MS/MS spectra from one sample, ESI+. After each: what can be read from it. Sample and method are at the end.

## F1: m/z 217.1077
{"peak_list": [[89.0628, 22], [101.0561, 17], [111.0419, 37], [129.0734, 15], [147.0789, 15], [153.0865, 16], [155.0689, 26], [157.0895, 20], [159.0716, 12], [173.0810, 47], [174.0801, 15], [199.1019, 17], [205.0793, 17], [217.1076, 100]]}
The ion is C10H17O5+. This scan alone may not settle the call. Eluted at 2.8 min.

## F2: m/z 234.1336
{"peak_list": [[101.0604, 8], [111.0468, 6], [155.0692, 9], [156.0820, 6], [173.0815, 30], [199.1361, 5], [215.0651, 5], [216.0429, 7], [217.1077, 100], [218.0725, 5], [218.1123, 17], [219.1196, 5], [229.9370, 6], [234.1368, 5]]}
The ion is C10H20NO5+. This scan alone may not settle the call. Estimated probability 0.97. Eluted at 2.8 min.
Peak formulas, by exact mass: 217.1077: C10H17O5+; 173.0815: C8H13O4+; 155.0692: C8H11O3+; 101.0604: C5H9O2+

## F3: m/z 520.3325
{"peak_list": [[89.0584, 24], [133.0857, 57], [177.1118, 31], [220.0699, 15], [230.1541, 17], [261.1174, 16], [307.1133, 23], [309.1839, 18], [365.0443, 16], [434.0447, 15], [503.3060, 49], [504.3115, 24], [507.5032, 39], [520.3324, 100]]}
Best ion formula, uncertain: C22H50NO12+. Eluted at 2.9 min.

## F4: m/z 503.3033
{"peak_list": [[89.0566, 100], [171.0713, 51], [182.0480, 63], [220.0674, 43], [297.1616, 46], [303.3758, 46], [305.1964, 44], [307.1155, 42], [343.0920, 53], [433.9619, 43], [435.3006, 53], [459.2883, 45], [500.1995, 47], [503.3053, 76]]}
The ion is C22H47O12+. This scan alone may not settle the call. Some main peaks are unassigned, so the spectrum may be mixed. Eluted at 2.9 min.

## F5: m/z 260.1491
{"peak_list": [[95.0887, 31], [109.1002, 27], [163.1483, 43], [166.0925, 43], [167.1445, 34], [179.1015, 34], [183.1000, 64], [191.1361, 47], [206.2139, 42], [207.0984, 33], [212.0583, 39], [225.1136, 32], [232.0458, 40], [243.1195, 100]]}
Best ion formula, uncertain: C12H22NO5+. Some main peaks are unassigned, so the spectrum may be mixed. Eluted at 2.9 min.

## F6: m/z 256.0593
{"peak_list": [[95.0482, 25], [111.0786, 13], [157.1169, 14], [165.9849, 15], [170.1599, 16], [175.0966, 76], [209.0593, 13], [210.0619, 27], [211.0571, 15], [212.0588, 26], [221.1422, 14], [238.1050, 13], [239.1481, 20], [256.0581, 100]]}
[M+H]+ of C9H10ClN5O2; best candidate, uncertain: Imidacloprid, O=[N+]([O-])N=C1NCCN1Cc1ccc(Cl)nc1. Eluted at 2.9 min.

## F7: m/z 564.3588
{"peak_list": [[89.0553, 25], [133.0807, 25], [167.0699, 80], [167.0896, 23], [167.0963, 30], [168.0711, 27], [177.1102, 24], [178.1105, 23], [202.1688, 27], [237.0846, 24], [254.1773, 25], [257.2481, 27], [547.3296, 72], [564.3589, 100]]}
Best ion formula, uncertain: C24H54NO13+. This scan alone may not settle the call. Eluted at 2.9 min.

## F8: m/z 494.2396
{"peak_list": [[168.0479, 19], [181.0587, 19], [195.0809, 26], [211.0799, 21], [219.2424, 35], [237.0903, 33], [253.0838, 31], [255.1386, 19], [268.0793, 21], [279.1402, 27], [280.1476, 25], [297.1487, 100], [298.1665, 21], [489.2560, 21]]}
Best ion formula, uncertain: C25H36NO9+. This scan alone may not settle the call. Estimated probability 0.79. Eluted at 2.9 min.
Peak formulas, by exact mass: 298.1665: C15H24NO5+; 297.1487: C19H21O3+; 268.0793: C12H14NO6+; 255.1386: C17H19O2+; 253.0838: C16H13O3+; 237.0903: C16H13O2+; 211.0799: C7H15O7+; 195.0809: C14H11O+

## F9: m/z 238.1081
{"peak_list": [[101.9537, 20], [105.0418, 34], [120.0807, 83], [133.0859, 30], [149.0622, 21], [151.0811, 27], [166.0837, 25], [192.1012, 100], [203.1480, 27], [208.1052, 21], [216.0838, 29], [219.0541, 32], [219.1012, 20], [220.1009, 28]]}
[M+H]+ of C12H15NO4; a weak lead is N-lactoyl-phenylalanine, CC(O)C(=O)NC(Cc1ccccc1)C(=O)O or something close to it. Eluted at 2.9 min.

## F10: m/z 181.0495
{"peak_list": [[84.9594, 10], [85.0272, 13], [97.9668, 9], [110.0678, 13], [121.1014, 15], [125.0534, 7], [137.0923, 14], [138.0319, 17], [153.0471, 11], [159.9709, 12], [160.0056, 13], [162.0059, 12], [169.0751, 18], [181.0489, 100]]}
Best ion formula, uncertain: C9H9O4+. This scan alone may not settle the call. Eluted at 3.0 min.

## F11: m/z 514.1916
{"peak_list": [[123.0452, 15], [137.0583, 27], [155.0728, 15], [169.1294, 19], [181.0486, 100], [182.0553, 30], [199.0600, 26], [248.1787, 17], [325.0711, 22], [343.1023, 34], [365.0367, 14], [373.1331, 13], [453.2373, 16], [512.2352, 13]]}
Best ion formula, uncertain: C23H32NO12+. Estimated probability 0.63. Eluted at 3.0 min.
Peak formulas, by exact mass: 373.1331: C13H25O12+; 343.1023: C15H19O9+; 199.0600: C9H11O5+; 181.0486: C9H9O4+; 137.0583: C8H9O2+; 123.0452: C7H7O2+

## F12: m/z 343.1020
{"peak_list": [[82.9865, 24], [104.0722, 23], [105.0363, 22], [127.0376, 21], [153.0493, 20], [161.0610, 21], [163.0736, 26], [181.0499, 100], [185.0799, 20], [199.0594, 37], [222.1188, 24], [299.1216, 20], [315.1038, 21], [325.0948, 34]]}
Best ion formula, uncertain: C15H19O9+. This scan alone may not settle the call. Some main peaks are unassigned, so the spectrum may be mixed. Eluted at 3.0 min.

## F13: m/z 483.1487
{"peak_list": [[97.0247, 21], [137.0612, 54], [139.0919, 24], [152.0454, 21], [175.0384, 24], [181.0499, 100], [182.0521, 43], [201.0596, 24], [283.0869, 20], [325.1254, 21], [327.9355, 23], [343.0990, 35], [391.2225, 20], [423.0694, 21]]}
Best ion formula, uncertain: C22H27O12+. This ion alone may not settle the call. Some main peaks are unassigned, so the spectrum may be mixed. Eluted at 3.0 min.

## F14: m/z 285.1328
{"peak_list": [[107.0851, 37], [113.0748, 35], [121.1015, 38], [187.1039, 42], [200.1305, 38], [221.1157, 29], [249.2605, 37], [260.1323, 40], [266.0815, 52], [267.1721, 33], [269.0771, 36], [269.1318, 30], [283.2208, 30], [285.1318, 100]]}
Best ion formula, uncertain: C12H22NaO6+. This ion alone may not settle the call. Some main peaks are unassigned, so the spectrum may be mixed. Eluted at 3.0 min.

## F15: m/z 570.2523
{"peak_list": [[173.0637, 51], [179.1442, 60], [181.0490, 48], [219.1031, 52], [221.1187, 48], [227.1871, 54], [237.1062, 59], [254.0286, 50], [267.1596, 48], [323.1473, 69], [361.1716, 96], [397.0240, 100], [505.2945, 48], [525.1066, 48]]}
Best ion formula, uncertain: C27H40NO12+. This scan alone may not settle the call. Estimated probability 0.65. Eluted at 3.0 min.
Peak formulas, by exact mass: 361.1716: C13H29O11+; 323.1473: C17H23O6+; 267.1596: C15H23O4+; 254.0286: C10H8NO7+; 221.1187: C13H17O3+; 219.1031: C13H15O3+; 181.0490: C9H9O4+; 179.1442: C12H19O+

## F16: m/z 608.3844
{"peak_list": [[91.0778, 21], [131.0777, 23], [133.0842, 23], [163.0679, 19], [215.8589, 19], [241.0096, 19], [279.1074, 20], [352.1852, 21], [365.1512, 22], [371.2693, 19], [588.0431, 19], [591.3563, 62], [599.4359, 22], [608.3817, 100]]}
Best ion formula, uncertain: C26H58NO14+. This scan alone may not settle the call. Eluted at 3.0 min.

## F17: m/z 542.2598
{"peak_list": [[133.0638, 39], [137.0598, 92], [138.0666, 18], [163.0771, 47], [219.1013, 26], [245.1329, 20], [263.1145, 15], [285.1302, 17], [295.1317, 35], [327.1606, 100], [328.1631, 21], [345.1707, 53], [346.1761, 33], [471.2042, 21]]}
Ion C26H40NO11+, likely [M+NH4]+ of C26H36O11; structure open. Estimated probability 0.78. Eluted at 3.1 min.
Peak formulas, by exact mass: 471.2042: C26H31O8+; 345.1707: C20H25O5+; 295.1317: C19H19O3+; 245.1329: C19H17+; 219.1013: C13H15O3+; 137.0598: C8H9O2+; 133.0638: C9H9O+
Candidates for C26H36O11 [M+NH4]+, with the chance of each: 0.30 Secoisolariciresinol monoglucoside, COc1cc(CC(CO)C(COC2OC(CO)C(O)C(O)C2O)Cc2ccc(O)c(OC)c2)ccc1O; 0.22 COc1cc(CC(CO)C(CO)Cc2ccc(OC3OC(CO)C(O)C(O)C3O)c(OC)c2)ccc1O; 0.04 COc1cc(CCC(OC2OC(CO)C(O)C(O)C2O)C(O)CCCc2ccc(O)c(O)c2)ccc1O; 0.44 not listed

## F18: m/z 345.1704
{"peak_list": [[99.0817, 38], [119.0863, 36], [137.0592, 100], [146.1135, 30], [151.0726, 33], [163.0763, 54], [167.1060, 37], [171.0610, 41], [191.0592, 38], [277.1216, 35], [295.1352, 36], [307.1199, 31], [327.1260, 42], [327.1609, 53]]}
Ion C20H25O5+, likely [M+H]+ of C20H24O5; structure open. Some main peaks are unassigned, so the spectrum may be mixed. Eluted at 3.1 min.

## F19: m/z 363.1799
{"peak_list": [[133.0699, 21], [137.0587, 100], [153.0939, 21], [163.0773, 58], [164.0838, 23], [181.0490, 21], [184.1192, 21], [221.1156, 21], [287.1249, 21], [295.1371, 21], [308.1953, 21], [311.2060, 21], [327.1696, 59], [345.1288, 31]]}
[M+H]+ of C20H26O6; best candidate, uncertain: Secoisolariciresinol, COc1cc(CC(CO)C(CO)Cc2ccc(O)c(OC)c2)ccc1O. Some main peaks are unassigned, so the spectrum may be mixed. Eluted at 3.1 min.

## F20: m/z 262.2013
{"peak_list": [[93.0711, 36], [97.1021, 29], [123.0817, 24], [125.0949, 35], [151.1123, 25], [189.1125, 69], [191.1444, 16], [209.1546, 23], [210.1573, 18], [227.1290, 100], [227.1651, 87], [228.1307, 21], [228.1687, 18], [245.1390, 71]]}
Best ion formula, uncertain: C13H28NO4+. This scan alone may not settle the call. Some main peaks are unassigned, so the spectrum may be mixed. Eluted at 3.1 min.

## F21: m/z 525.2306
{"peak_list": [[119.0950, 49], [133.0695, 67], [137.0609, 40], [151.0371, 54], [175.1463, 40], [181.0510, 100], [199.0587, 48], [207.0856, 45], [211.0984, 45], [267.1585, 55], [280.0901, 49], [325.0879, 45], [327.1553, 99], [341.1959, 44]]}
Best ion formula, uncertain: C26H37O11+. This scan alone may not settle the call. Some main peaks are unassigned, so the spectrum may be mixed. Eluted at 3.1 min.

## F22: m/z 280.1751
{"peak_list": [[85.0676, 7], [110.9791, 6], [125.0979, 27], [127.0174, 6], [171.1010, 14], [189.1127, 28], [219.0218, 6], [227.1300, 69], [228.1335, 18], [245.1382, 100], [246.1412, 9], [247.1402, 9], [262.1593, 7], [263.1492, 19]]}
Tentatively the lipid MG 9:1;O2 (C12H22O6, [M+NH4]+). This scan alone may not settle the call. Estimated probability 0.54. Eluted at 3.1 min.
Peak formulas, by exact mass: 263.1492: C12H23O6+; 245.1382: C12H21O5+; 189.1127: C9H17O4+; 171.1010: C9H15O3+

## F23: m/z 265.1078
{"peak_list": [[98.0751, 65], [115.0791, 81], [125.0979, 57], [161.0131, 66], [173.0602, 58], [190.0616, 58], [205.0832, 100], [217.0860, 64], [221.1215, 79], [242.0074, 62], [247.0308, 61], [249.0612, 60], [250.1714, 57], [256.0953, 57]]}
Best ion formula, uncertain: C14H17O5+. This scan alone may not settle the call. Some main peaks are unassigned, so the spectrum may be mixed. Eluted at 3.2 min.

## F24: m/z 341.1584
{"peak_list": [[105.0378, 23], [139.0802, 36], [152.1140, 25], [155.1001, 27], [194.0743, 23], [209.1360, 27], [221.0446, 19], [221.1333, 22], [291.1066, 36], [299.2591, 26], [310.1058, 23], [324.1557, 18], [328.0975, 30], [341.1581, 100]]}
Formula: undetermined. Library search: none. Eluted at 3.2 min.

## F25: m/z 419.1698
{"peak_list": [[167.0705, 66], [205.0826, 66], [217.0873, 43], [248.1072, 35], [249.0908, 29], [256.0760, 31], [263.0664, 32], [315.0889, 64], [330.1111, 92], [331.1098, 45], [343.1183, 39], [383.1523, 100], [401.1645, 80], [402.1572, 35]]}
The ion is C22H27O8+. This scan alone may not settle the call. Some main peaks are unassigned, so the spectrum may be mixed. Eluted at 3.2 min.

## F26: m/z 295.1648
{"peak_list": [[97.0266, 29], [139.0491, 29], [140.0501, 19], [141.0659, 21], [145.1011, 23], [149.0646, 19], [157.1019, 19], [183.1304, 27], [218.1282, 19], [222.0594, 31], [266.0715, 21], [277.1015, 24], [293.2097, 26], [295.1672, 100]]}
Low-mass fragments fit 157.1019 C12H13+, 145.1011 C11H13+. Formula: undetermined. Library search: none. Eluted at 3.2 min.

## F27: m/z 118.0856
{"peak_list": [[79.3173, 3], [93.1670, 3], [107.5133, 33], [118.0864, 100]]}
The ion is C5H12NO2+. This scan alone may not settle the call. Eluted at 3.2 min.

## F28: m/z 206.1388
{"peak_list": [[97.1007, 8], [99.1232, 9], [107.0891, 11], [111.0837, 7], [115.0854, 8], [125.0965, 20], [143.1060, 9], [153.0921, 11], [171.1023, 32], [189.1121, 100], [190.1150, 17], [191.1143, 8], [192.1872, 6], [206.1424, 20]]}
Best ion formula, uncertain: C9H20NO4+. Estimated probability 0.90. Eluted at 3.2 min.
Peak formulas, by exact mass: 189.1121: C9H17O4+; 171.1023: C9H15O3+; 153.0921: C9H13O2+; 143.1060: C8H15O2+; 125.0965: C8H13O+; 97.1007: C7H13+
Candidates for C9H16O4 [M+NH4]+, with the chance of each: 0.27 Azelaic acid, O=C(O)CCCCCCCC(=O)O; 0.73 not listed

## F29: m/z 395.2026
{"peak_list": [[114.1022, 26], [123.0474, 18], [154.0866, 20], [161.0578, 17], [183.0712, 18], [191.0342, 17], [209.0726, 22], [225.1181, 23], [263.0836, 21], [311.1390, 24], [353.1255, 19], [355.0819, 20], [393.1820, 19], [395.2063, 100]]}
The ion is C19H32NaO7+. This ion alone may not settle the call. Some main peaks are unassigned, so the spectrum may be mixed. Eluted at 3.2 min.

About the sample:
Organism or sample type: Homo sapiens
Mass spectrometer: maXis
This injection: time: week 9; method: C18 positive ESI, maXis Q-TOF; clinical group: healthy; material: skin swab, Foot; treatment: personal products resumed
Data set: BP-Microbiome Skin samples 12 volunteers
